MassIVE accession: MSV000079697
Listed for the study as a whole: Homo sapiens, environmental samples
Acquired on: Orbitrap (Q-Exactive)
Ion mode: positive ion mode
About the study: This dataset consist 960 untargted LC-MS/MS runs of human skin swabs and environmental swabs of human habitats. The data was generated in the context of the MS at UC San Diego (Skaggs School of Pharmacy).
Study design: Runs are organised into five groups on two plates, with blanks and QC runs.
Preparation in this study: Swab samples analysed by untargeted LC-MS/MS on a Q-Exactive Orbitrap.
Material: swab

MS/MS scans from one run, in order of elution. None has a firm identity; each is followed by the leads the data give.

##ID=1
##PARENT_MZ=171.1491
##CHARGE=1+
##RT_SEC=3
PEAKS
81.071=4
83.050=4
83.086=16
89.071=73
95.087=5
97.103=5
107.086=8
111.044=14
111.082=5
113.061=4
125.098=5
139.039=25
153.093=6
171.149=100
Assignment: C9H19N2O+; most likely C9H18N2O as [M+H]+. No structure assigned.
Ranked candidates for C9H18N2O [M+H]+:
3-Cyclohexyl-1,1-dimethylurea, CN(C)C(=O)NC1CCCCC1 (25%)
1-Cyclohexyl-3-ethylurea, CCNC(=O)NC1CCCCC1 (5%)
other (70%)
Fragment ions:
171.149 C9H19N2O+ precursor
107.086 C8H11+ (CH8N2O lost)
89.071 C3H9N2O+ (C6H10 lost)
83.086 C6H11+ (C3H8N2O lost)

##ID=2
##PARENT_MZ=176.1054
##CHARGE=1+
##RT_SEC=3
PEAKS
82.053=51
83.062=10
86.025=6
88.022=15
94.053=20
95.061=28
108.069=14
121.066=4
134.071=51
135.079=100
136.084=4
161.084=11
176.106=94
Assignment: Low-mass fragments fit 134.071 C7H8N3+.

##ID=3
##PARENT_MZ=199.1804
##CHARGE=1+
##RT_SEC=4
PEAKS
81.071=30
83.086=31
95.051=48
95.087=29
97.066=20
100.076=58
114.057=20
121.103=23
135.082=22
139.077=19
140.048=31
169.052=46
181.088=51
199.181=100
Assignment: Best ion formula, uncertain: C11H23N2O+. Another ion of the same compound would help confirm this.

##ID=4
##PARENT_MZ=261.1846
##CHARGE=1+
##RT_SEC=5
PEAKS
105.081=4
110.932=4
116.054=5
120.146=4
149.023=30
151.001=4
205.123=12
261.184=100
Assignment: Best ion formula, uncertain: C17H25O2+. A better scan would help confirm this.

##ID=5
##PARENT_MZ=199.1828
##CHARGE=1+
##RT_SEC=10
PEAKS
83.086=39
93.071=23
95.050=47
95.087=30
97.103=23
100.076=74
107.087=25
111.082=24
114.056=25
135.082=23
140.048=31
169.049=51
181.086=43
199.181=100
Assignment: Unassigned.

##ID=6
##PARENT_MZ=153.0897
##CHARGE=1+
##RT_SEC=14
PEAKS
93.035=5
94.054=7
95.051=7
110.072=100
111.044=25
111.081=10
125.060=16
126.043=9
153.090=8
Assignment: C9H13O2+; most likely C9H12O2 as [M+H]+. No structure assigned.

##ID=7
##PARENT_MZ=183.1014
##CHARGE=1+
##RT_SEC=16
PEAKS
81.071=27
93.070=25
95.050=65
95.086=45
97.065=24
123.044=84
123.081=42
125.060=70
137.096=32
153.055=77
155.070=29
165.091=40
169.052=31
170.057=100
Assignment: C10H15O3+; most likely C10H14O3 as [M+H]+. No structure assigned.
Fragment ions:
165.091 C10H13O2+ (H2O lost)
155.070 C8H11O3+ (C2H4 lost)
153.055 C8H9O3+ (C2H6 lost)
137.096 C9H13O+ (CH2O2 lost)
125.060 C7H9O2+ (C3H6O lost)
123.044 C7H7O2+ (C3H8O lost)
97.065 C6H9O+ (C4H6O2 lost)
95.086 C7H11+ (C3H4O3 lost)
95.050 C6H7O+ (C4H8O2 lost)
93.070 C7H9+ (C3H6O3 lost)

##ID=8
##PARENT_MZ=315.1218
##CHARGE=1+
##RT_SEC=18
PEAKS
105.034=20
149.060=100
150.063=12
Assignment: Likely Diethylene glycol dibenzoate, O=C(OCCOCCOC(=O)c1ccccc1)c1ccccc1 or a close isomer (C18H18O5, [M+H]+).
Ranked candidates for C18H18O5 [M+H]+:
Diethylene glycol dibenzoate, O=C(OCCOCCOC(=O)c1ccccc1)c1ccccc1 (42%)
other (58%)
Fragment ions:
149.060 C9H9O2+ (C9H10O3 lost)
105.034 C7H5O+

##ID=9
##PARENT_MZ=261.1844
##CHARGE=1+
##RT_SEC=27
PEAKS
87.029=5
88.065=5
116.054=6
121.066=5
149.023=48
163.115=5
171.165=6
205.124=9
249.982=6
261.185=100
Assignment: Best ion formula, uncertain: C17H25O2+. A better scan would help confirm this.

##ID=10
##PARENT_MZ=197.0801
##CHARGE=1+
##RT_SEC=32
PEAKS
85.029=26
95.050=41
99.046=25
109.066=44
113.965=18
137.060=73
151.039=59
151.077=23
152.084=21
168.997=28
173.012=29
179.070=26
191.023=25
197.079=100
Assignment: Losses from the precursor: H2O to 179.070, C2H6O to 151.039, C2H4O2 to 137.060. Low-mass fragments fit 137.060 C8H9O2+, 95.050 C6H7O+, 85.029 C4H5O2+.

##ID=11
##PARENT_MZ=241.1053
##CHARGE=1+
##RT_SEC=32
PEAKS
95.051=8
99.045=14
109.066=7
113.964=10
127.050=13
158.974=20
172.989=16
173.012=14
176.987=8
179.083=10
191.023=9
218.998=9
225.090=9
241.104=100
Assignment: Low-mass fragments fit 99.045 C5H7O2+.

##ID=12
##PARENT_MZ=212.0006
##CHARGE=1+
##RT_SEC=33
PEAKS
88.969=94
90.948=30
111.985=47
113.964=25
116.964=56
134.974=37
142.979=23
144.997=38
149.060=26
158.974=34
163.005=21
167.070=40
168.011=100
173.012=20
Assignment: Probably not a sample metabolite as such: iron adduct ion, FeC7H10NO3+.

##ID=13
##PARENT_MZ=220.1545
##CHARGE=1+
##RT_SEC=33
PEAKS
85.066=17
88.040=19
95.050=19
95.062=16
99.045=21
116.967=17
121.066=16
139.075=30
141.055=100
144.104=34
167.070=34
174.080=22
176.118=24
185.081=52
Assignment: Best ion formula, uncertain: C10H22NO4+. A better scan would help confirm this. Much of the strong signal is not assigned to this ion.

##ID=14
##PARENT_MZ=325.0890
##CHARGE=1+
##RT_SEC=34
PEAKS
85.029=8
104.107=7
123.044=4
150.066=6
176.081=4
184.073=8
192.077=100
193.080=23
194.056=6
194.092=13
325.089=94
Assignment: Best ion formula, uncertain: C13H18NaO8+.
Fragment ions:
325.089 C13H18NaO8+ precursor
123.044 C7H7O2+
85.029 C4H5O2+

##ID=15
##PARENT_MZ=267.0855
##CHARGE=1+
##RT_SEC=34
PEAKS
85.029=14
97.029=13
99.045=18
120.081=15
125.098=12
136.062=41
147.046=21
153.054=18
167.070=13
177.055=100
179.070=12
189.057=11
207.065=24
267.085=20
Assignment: Losses from the precursor: C2H4O2 to 207.065. Low-mass fragments fit 153.054 C8H9O3+, 136.062 C5H6N5+, 120.081 C8H10N+, 99.045 C5H7O2+, 97.029 C5H5O2+. Commonly read as 136.062 (protonated adenine), though other structures fit.

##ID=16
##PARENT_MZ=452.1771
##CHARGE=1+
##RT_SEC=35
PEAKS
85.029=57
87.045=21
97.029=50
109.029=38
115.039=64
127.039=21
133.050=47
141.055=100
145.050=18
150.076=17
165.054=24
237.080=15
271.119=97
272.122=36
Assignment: Tentatively COc1cc(OC2OC(COC3OCC(O)(CO)C3O)C(O)C(O)C2O)ccc1O or a related isomer (C18H26O12, [M+NH4]+).
Fragment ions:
165.054 C9H9O3+
150.076 C5H12NO4+
145.050 C6H9O4+
141.055 C7H9O3+
133.050 C5H9O4+
127.039 C6H7O3+
115.039 C5H7O3+
109.029 C6H5O2+
97.029 C5H5O2+
87.045 C4H7O2+
85.029 C4H5O2+

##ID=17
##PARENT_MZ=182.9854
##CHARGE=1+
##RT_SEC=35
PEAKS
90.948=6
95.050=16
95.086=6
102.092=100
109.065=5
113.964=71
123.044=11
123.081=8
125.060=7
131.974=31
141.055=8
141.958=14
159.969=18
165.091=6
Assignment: Probably not a sample metabolite as such: iron adduct ion, FeC5H7N2O2+.

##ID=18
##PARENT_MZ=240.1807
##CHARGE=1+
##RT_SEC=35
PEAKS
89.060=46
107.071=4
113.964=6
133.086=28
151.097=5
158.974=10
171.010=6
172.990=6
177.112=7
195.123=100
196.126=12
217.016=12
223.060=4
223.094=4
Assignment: [M+NH4]+ of C10H22O5; best candidate, uncertain: 3,6,9,12-Tetraoxatetradecan-1-ol, CCOCCOCCOCCOCCO.
Ranked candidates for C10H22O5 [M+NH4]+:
3,6,9,12-Tetraoxatetradecan-1-ol, CCOCCOCCOCCOCCO (70%)
other (30%)
Fragment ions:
195.123 C8H19O5+ (C2H7N lost)
177.112 C8H17O4+ (C2H9NO lost)
151.097 C6H15O4+ (C4H11NO lost)
107.071 C4H11O3+ (C6H15NO2 lost)
89.060 C4H9O2+ (C6H17NO3 lost)

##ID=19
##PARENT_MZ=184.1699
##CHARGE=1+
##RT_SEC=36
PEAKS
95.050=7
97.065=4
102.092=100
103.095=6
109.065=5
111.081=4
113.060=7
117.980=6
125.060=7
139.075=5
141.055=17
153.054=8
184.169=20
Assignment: C11H22NO+; most likely C11H21NO as [M+H]+. No structure assigned.
Fragment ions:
184.169 C11H22NO+ precursor
111.081 C7H11O+ (C4H11N lost)
102.092 C5H12NO+ (C6H10 lost)
97.065 C6H9O+ (C5H13N lost)
95.050 C6H7O+ (C5H15N lost)

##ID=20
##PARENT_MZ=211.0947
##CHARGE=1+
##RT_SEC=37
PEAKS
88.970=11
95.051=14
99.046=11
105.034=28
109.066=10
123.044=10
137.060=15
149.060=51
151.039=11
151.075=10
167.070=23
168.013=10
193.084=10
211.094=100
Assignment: Best ion formula, uncertain: C9H16NaO4+. A better scan would help confirm this.

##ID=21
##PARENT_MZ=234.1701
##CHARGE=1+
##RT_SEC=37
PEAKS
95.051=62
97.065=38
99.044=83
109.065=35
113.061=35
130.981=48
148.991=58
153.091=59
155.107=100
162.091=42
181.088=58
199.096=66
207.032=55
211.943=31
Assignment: C11H24NO4+; most likely C11H20O4 as [M+NH4]+. No structure assigned. Much of the strong signal is not assigned to this ion.

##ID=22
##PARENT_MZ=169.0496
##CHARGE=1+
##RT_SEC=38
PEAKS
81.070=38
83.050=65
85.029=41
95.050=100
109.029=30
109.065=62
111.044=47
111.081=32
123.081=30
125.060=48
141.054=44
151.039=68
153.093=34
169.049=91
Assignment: C8H9O4+; most likely C8H8O4 as [M+H]+. No structure assigned.
Fragment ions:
169.049 C8H9O4+ precursor
151.039 C8H7O3+ (H2O lost)
141.054 C7H9O3+ (CO lost)
125.060 C7H9O2+ (CO2 lost)
111.044 C6H7O2+ (C2H2O2 lost)
109.029 C6H5O2+ (C2H4O2 lost)
95.050 C6H7O+ (C2H2O3 lost)
85.029 C4H5O2+ (C4H4O2 lost)
83.050 C5H7O+ (C3H2O3 lost)
81.070 C6H9+ (C2O4 lost)

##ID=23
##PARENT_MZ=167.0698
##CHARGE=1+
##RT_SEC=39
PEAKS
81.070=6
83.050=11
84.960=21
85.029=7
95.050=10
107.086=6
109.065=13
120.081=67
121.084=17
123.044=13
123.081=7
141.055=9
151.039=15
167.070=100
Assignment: Low-mass fragments fit 141.055 C7H9O3+, 123.044 C7H7O2+, 109.065 C7H9O+, 107.086 C8H11+, 95.050 C6H7O+, 85.029 C4H5O2+, 83.050 C5H7O+, 81.070 C6H9+.

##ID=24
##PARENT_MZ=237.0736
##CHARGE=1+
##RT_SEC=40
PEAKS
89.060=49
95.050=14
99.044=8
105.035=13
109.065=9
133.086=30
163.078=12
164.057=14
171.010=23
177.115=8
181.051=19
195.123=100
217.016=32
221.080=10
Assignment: Best ion formula, uncertain: C10H14NaO5+. Another ion of the same compound would help confirm this. Much of the strong signal is not assigned to this ion.

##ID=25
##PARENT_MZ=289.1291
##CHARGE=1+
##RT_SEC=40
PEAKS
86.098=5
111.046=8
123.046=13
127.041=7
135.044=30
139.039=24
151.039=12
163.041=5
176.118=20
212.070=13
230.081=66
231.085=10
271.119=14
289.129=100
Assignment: C14H17N4O3+; most likely C14H16N4O3 as [M+H]+. No structure assigned.
Fragment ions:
289.129 C14H17N4O3+ precursor
271.119 C14H15N4O2+ (H2O lost)
230.081 C13H12NO3+ (CH5N3 lost)
212.070 C13H10NO2+ (CH7N3O lost)
176.118 C10H14N3+ (C4H3NO3 lost)
151.039 C8H7O3+ (C6H10N4 lost)
139.039 C7H7O3+ (C7H10N4 lost)
135.044 C8H7O2+ (C6H10N4O lost)

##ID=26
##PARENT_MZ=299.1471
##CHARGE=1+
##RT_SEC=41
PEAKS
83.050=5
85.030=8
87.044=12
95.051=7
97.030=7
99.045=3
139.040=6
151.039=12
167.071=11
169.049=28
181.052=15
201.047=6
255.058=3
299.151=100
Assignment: Low-mass fragments fit 169.049 C8H9O4+, 87.044 C4H7O2+.

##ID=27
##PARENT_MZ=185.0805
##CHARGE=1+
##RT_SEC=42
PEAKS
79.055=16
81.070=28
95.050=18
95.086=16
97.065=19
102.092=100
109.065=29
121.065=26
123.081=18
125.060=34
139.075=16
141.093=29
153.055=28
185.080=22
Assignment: C9H13O4+; most likely C9H12O4 as [M+H]+. No structure assigned.
Ranked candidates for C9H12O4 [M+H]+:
Vanylglycol, COc1cc(C(O)CO)ccc1O (15%)
other (85%)
Fragment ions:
185.080 C9H13O4+ precursor
153.055 C8H9O3+ (CH4O lost)
139.075 C8H11O2+ (CH2O2 lost)
125.060 C7H9O2+ (C2H4O2 lost)
121.065 C8H9O+ (CH2O2 + H2O lost)
109.065 C7H9O+ (C2H4O3 lost)
97.065 C6H9O+ (C3H4O3 lost)
95.086 C7H11+ (C2H2O4 lost)
95.050 C6H7O+ (C3H6O3 lost)
81.070 C6H9+ (C3H4O4 lost)
79.055 C6H7+ (C3H6O4 lost)

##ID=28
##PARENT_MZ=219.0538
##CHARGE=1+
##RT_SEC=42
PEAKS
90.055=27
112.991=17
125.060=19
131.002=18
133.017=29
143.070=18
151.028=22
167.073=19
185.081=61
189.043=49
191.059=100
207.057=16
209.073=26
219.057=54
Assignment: Probably not a sample metabolite as such: iron adduct ion, FeC5H15N4O2+. A better scan would help confirm this.

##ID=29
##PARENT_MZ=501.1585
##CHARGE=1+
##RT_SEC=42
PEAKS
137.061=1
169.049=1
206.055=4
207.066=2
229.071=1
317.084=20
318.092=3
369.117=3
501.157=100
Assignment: Tentatively COc1cc(OC)c(OC2OC(COC3OCC(O)(CO)C3O)C(O)C(O)C2O)c(OC)c1 or a related isomer (C20H30O13, [M+Na]+).
Fragment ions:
501.157 C20H30NaO13+ precursor
369.117 C17H21O9+ (C3H9NaO4 lost)
317.084 C11H18NaO9+ (C9H12O4 lost)
229.071 C10H13O6+
207.066 C11H11O4+
206.055 C9H11NaO4+•
169.049 C8H9O4+
